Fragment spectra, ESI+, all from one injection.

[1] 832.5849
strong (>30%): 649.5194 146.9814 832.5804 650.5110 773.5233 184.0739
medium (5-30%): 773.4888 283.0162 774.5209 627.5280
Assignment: Probably PC 38:4, C46H84NO8P, as [M+Na]+. Another ion of the same compound would help confirm this. Retention time: 10.5 min.
Peak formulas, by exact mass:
m/z 832.5804 precursor
m/z 146.9814 C2H5NaO4P+

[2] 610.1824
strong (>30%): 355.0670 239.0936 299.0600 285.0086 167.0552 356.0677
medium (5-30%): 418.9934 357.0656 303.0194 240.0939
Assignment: Reads as siloxane background ion. Retention time: 9.8 min.

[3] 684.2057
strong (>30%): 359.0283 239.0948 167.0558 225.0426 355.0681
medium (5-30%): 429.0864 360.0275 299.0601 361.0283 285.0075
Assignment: Reads as siloxane background ion. Retention time: 10.3 min.

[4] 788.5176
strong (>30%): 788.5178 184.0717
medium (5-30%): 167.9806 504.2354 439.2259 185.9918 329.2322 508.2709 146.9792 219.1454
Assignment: Best ion formula, uncertain: C43H76NNaO8P+. Likely class: Glycerophospholipids. A better scan would help confirm this. Retention time: 10.1 min.
Peak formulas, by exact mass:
m/z 788.5178 precursor
m/z 185.9918 C4H6NNaO4P+
m/z 167.9806 C4H4NNaO3P+

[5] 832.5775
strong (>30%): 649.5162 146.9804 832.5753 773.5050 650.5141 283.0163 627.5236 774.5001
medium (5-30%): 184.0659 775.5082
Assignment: Best ion formula, uncertain: C46H84NNaO8P+. Likely class: Glycerophospholipids. A better scan would help confirm this. Retention time: 11.5 min.
Peak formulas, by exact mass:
m/z 832.5753 precursor
m/z 774.5001 C42H74NNaO8P+ (C4H10 lost)
m/z 773.5050 C43H75NaO8P+ (C3H9N lost)
m/z 146.9804 C2H5NaO4P+

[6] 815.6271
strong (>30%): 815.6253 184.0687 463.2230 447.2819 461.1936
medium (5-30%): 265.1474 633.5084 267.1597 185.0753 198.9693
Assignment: Best ion formula, uncertain: C45H88N2O8P+. Retention time: 11.5 min.

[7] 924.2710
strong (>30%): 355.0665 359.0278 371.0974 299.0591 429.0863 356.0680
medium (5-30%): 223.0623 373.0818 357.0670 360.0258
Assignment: Reads as siloxane background ion. Retention time: 9.7 min.

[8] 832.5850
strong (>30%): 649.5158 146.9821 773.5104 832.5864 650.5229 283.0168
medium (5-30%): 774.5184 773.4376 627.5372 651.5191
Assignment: Best ion formula, uncertain: C46H84NNaO8P+. Likely class: Glycerophospholipids. Retention time: 12.1 min.
Peak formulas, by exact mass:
m/z 832.5864 precursor
m/z 773.5104 C43H75NaO8P+ (C3H9N lost)
m/z 146.9821 C2H5NaO4P+

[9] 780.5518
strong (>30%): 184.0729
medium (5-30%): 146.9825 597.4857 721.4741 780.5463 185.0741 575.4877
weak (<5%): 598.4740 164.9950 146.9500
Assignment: Best ion formula, uncertain: C42H80NNaO8P+. Likely class: Glycerophospholipids. Retention time: 10.7 min.
Peak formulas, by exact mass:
m/z 780.5463 precursor
m/z 721.4741 C39H71NaO8P+ (C3H9N lost)

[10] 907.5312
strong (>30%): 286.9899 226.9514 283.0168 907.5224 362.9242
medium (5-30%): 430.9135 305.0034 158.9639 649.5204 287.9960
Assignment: Ion C47H81NaO13P+, likely [M+Na]+ of C47H81O13P; structure open. Retention time: 12.3 min.

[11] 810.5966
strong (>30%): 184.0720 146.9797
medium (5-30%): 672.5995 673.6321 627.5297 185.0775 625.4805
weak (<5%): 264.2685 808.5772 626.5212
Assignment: Probably PC 38:4, C46H84NO8P, as [M+H]+. A better scan would help confirm this. Retention time: 10.2 min.
Peak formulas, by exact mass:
m/z 625.4805 C33H70O8P+ (C13H15N lost)
m/z 264.2685 C18H34N+
m/z 184.0720 C5H15NO4P+

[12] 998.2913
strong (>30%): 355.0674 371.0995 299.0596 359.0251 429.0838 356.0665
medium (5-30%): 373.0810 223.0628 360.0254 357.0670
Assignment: Reads as siloxane background ion. Retention time: 10.2 min.

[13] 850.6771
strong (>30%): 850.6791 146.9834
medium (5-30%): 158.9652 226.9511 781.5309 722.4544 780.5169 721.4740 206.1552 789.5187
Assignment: Best ion formula, uncertain: C48H93NNaO9+. Another ion of the same compound would help confirm this. Retention time: 10.9 min.

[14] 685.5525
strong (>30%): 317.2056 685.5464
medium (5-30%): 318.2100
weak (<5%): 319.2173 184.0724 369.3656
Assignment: Ion C45H74NaO3+, likely [M+Na]+ of C45H74O3; structure open. Likely class: Steroids and steroid derivatives. Retention time: 10.7 min.
Peak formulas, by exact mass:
m/z 685.5464 precursor
m/z 317.2056 C18H30NaO3+

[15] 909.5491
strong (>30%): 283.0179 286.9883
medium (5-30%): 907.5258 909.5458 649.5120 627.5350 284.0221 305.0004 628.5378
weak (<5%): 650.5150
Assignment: Ion C47H83NaO13P+, likely [M+Na]+ of C47H83O13P; structure open. Likely class: Glycerophospholipids. Retention time: 12.2 min.
Peak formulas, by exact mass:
m/z 909.5458 precursor
m/z 283.0179 C6H13NaO9P+

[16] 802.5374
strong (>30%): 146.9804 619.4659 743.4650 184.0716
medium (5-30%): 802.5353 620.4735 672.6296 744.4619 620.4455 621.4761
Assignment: Best ion formula, uncertain: C46H77NO8P+. Likely class: Glycerophospholipids. Retention time: 9.7 min.
Peak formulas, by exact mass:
m/z 802.5353 precursor
m/z 744.4619 C42H67NO8P+ (C4H10 lost)
m/z 743.4650 C43H68O8P+ (C3H9N lost)
m/z 620.4735 C37H67NO4P+ (C9H10O4 lost)
m/z 184.0716 C5H15NO4P+

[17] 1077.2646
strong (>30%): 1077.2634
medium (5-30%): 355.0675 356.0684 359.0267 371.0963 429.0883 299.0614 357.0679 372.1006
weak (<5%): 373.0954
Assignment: Reads as siloxane background ion. Retention time: 10.9 min.

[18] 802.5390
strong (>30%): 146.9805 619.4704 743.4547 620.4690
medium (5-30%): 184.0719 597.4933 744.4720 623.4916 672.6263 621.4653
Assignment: Best ion formula, uncertain: C46H77NO8P+. Likely class: Glycerophospholipids. Retention time: 9.7 min.
Peak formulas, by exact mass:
m/z 184.0719 C5H15NO4P+

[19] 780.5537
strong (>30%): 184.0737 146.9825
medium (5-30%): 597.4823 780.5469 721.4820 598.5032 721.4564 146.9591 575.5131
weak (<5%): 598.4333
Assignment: Best ion formula, uncertain: C42H80NNaO8P+. Likely class: Glycerophospholipids. Retention time: 11.2 min.
Peak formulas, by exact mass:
m/z 780.5469 precursor
m/z 721.4820 C39H71NaO8P+ (C3H9N lost)

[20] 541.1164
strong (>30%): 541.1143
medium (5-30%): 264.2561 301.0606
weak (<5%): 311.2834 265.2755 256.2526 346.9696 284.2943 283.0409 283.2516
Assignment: Reads as siloxane background ion. A better scan would help confirm this. Retention time: 9.3 min.

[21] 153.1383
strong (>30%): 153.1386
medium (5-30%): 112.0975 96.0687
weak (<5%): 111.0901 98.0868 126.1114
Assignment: Best ion formula, uncertain: C9H17N2+. Retention time: 12.1 min.

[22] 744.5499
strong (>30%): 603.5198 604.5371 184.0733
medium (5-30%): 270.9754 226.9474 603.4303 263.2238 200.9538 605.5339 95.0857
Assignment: Best ion formula, uncertain: C41H79NO8P+. Retention time: 11.5 min.

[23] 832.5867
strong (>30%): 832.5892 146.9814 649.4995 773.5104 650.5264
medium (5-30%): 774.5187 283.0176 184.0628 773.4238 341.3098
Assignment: Best ion formula, uncertain: C46H84NNaO8P+. Likely class: Glycerophospholipids. A better scan would help confirm this. Retention time: 11.0 min.
Peak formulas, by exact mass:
m/z 832.5892 precursor
m/z 773.5104 C43H75NaO8P+ (C3H9N lost)
m/z 146.9814 C2H5NaO4P+

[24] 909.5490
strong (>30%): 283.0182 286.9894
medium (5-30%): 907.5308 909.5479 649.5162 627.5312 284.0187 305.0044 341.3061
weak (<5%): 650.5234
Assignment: Ion C47H83NaO13P+, likely [M+Na]+ of C47H83O13P; structure open. Likely class: Glycerophospholipids. Retention time: 12.1 min.
Peak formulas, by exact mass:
m/z 909.5479 precursor
m/z 341.3061 C21H41O3+

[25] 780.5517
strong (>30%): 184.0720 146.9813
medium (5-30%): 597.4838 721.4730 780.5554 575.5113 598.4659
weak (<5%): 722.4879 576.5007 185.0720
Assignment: Best ion formula, uncertain: C42H80NNaO8P+. Likely class: Glycerophospholipids. Retention time: 9.6 min.
Peak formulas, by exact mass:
m/z 780.5554 precursor
m/z 721.4730 C39H71NaO8P+ (C3H9N lost)
m/z 146.9813 C2H5NaO4P+

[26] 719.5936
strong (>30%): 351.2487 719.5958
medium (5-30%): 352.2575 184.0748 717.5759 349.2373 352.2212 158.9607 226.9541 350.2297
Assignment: Best ion formula, uncertain: C46H80NaO4+. Likely class: Steroids and steroid derivatives. Retention time: 11.4 min.
Peak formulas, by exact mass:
m/z 719.5958 precursor
m/z 351.2487 C19H36NaO4+

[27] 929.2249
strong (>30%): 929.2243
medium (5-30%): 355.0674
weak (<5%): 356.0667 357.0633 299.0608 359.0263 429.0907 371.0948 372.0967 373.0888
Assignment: Reads as siloxane background ion. Retention time: 9.7 min.

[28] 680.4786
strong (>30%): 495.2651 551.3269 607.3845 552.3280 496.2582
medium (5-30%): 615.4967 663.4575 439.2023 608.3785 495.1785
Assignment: Best ion formula, uncertain: C42H67NO4P+. Likely class: Organic phosphoric acids and derivatives. Retention time: 9.9 min.
Peak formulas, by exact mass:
m/z 663.4575 C42H64O4P+ (NH3 lost)
m/z 607.3845 C38H56O4P+ (C4H11N lost)
m/z 552.3280 C33H47NO4P+ (C9H20 lost)
m/z 551.3269 C34H48O4P+ (C8H19N lost)
m/z 496.2582 C29H39NO4P+ (C13H28 lost)
m/z 495.2651 C30H40O4P+ (C12H27N lost)
m/z 439.2023 C26H32O4P+

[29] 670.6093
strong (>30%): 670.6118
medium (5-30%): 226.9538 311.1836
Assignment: Reads as inorganic or metal-containing ion. A better scan would help confirm this. Retention time: 11.5 min.

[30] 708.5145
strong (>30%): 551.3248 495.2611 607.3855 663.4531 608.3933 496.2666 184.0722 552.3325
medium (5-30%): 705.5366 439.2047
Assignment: Precursor loses C2H7N to 663.4531. Candidate ion formulas, none certain: C37H75NO9P+ (82% of fragment height). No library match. Retention time: 9.8 min.

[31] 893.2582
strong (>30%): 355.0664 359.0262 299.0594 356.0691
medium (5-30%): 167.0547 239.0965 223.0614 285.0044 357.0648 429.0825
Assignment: Reads as siloxane background ion. Retention time: 9.3 min.

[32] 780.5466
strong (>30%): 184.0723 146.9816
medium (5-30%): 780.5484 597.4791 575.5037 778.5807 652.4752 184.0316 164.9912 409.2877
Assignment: Best ion formula, uncertain: C42H80NNaO8P+. Likely class: Glycerophospholipids. Retention time: 11.7 min.
Peak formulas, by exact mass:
m/z 780.5484 precursor
m/z 164.9912 C2H7NaO5P+
m/z 146.9816 C2H5NaO4P+

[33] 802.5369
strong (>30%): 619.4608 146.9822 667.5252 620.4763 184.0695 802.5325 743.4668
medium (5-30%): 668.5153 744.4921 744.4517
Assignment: Probably PC 38:8, C46H76NO8P, as [M+H]+. Retention time: 10.2 min.
Peak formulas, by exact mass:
m/z 802.5325 precursor
m/z 744.4921 C43H71NO7P+ (C3H6O lost)
m/z 744.4517 C42H67NO8P+ (C4H10 lost)
m/z 743.4668 C43H68O8P+ (C3H9N lost)

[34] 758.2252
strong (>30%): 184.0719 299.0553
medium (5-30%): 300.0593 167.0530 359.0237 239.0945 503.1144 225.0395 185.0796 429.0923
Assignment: Reads as siloxane background ion. Retention time: 11.3 min.

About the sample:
Source given for the study: animalia
Instrument: maXis
Preparation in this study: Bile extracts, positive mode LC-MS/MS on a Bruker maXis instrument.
Material: bile
Method: positive mode LC-MS/MS, maXis
Study: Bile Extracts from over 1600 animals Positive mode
Keywords: Bile Acids, Animals, Bile Salts
